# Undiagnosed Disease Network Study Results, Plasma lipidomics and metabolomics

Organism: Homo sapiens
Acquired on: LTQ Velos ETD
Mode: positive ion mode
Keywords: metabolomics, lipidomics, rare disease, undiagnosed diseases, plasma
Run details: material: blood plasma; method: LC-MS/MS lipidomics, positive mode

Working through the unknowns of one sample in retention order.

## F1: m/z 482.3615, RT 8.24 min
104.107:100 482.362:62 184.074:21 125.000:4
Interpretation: Likely the lipid LPC O-16:0 (C24H52NO6P, [M+H]+). Estimated probability 0.84.
Peak assignments: 104.107: C5H14NO+; 184.074: C5H15NO4P+; 482.362: precursor

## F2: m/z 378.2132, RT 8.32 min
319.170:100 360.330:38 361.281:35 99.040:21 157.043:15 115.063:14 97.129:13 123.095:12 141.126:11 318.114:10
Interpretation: Tentative composition C17H32NO8+. A better scan would help confirm this. Much of the strong signal is not assigned to this ion.

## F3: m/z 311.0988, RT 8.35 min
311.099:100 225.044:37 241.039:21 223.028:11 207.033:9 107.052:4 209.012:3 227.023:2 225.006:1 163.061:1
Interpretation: Likely siloxane background ion. Estimated probability 0.95.

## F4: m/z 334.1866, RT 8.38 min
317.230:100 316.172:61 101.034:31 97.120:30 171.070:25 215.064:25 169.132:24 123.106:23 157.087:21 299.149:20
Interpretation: Mass differences fit H2O + NH3 to 299.149. Small ions: 157.087 C8H13O3+, 101.034 C3H5N2O2+.

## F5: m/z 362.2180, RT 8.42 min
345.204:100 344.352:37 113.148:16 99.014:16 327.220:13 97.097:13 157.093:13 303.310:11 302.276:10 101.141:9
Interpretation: The ion is C17H32NO7+. A better scan would help confirm this.

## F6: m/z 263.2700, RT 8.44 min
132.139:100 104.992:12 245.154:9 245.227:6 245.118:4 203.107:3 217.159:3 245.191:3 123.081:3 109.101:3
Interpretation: Tentative composition C14H35N2O2+. Estimated probability 0.74.
Peak assignments: 132.139: C7H18NO+

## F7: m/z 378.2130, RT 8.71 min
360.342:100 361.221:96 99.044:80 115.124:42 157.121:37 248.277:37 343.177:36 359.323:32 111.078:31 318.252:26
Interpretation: Mass differences fit H2O + NH3 to 343.177.

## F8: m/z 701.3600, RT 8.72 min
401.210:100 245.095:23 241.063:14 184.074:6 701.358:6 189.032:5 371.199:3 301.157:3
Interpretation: Tentative composition C35H59O10P2+. Estimated probability 0.75.
Peak assignments: 189.032: C7H10O4P+; 241.063: C11H14O4P+; 245.095: C11H18O4P+; 401.210: C20H34O6P+; 701.358: precursor

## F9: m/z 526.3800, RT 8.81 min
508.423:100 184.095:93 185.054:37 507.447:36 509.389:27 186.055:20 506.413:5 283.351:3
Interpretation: Tentative composition C26H55NO7P+. What was isolated is the M+2 isotope of that ion.

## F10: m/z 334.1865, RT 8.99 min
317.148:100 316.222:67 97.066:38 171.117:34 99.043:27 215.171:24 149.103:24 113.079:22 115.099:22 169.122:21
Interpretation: Unknown.

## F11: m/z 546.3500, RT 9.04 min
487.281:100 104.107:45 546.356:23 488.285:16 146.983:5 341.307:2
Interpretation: Tentatively the lipid LPC 18:0 (C26H54NO7P, [M+Na]+). Estimated probability 0.70.
Peak assignments: 104.107: C5H14NO+; 146.983: C2H5NaO4P+; 487.281: C23H45NaO7P+ (loss of C3H9N); 546.356: precursor

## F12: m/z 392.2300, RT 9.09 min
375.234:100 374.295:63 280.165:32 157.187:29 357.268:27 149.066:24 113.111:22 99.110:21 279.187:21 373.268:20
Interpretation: No annotation.

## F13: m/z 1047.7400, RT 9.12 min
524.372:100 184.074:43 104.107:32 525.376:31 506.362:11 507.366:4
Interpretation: The ion is C52H109N2O14P2+. Much of the strong signal is not assigned to this ion.

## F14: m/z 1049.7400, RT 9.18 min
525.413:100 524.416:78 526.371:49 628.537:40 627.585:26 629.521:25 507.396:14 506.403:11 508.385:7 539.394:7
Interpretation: Tentative composition C52H109N2O14P2+. What was isolated is the M+2 isotope of that ion.

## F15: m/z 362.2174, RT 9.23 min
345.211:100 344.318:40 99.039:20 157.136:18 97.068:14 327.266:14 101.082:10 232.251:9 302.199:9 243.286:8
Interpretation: The ion is C17H32NO7+. A better scan would help confirm this.

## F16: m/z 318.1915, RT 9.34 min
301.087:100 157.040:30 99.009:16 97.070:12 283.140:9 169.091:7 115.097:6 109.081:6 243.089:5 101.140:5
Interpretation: The ion is C15H28NO6+. A better scan would help confirm this. Much of the strong signal is not assigned to this ion.

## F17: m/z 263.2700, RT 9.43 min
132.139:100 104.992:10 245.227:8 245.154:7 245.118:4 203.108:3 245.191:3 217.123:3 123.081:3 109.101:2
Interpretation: Tentative composition C14H35N2O2+. Estimated probability 0.74.
Peak assignments: 132.139: C7H18NO+

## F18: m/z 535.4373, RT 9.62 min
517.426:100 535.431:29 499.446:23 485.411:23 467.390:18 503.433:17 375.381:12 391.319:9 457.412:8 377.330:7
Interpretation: Tentative composition C33H59O5+. Estimated probability 0.67.
Ranked candidates for C33H58O5 [M+H]+: CCCCCCCCC(O)C(CCCCCCCCCCCCCCCc1cc(O)cc(O)c1)OC(C)=O: 10%; not listed: 90%
Peak assignments: 467.390: C32H51O2+ (loss of CH8O3); 517.426: C33H57O4+ (loss of H2O); 535.431: precursor

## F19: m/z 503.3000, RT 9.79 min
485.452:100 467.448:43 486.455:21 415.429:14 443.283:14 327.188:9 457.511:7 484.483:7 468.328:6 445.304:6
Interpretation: Tentative composition C29H43O7+. A better scan would help confirm this. Much of the strong signal is not assigned to this ion.

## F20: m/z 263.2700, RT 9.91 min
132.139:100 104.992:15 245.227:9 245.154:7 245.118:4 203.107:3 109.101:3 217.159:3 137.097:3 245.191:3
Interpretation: Tentative composition C14H35N2O2+. Estimated probability 0.74.
Peak assignments: 132.139: C7H18NO+

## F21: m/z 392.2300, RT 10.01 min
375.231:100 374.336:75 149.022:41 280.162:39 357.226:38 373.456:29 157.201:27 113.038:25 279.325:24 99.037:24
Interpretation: Small ions: 113.038 C9H5+.

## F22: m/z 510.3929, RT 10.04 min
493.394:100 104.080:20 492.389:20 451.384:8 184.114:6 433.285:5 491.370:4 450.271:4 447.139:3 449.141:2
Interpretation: Tentative composition C26H57NO6P+. A better scan would help confirm this. Much of the strong signal is not assigned to this ion.

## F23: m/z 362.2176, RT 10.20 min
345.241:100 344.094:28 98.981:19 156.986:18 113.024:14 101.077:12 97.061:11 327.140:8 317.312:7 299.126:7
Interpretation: The ion is C17H32NO7+. A better scan would help confirm this. Much of the strong signal is not assigned to this ion.

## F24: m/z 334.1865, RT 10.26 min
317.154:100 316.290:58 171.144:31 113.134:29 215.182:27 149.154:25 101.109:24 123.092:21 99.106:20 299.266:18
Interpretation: Small ions: 123.092 C7H11N2+.

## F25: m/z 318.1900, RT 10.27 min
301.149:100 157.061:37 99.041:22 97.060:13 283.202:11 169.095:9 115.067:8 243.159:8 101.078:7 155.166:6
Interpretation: The ion is C15H28NO6+. A better scan would help confirm this.

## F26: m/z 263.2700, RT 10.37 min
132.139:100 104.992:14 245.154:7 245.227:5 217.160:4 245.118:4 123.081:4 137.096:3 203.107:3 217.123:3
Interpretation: Tentative composition C14H35N2O2+. Estimated probability 0.74.
Peak assignments: 132.139: C7H18NO+

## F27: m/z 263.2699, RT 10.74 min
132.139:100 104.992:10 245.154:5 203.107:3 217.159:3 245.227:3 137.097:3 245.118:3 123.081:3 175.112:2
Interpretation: Tentative composition C14H35N2O2+. Estimated probability 0.74.
Peak assignments: 132.139: C7H18NO+

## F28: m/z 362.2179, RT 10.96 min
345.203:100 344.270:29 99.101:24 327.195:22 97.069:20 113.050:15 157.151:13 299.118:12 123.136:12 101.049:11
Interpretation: The ion is C17H32NO7+. A better scan would help confirm this. Much of the strong signal is not assigned to this ion.

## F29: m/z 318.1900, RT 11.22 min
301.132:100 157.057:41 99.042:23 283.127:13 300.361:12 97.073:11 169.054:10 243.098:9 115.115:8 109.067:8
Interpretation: The ion is C15H28NO6+. A better scan would help confirm this. Much of the strong signal is not assigned to this ion.

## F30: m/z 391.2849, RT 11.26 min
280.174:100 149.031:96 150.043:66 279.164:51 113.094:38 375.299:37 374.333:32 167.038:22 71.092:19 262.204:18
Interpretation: Tentative composition C24H39O4+. Much of the strong signal is not assigned to this ion.
